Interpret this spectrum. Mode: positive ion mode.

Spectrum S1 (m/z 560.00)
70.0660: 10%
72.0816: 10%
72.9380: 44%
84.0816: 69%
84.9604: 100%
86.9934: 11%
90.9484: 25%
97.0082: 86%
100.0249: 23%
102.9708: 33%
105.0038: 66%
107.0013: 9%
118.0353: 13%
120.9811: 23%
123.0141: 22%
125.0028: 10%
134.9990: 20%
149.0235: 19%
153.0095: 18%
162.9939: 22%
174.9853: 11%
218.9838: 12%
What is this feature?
Reads as inorganic or metal-containing ion. This scan alone may not settle the call. Eluted at 1.5 min.

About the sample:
Mass spectrometer: Q Exactive
Study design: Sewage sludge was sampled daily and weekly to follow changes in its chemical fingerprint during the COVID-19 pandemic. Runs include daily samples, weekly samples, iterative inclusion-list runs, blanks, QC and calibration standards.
Material: sewage sludge
Data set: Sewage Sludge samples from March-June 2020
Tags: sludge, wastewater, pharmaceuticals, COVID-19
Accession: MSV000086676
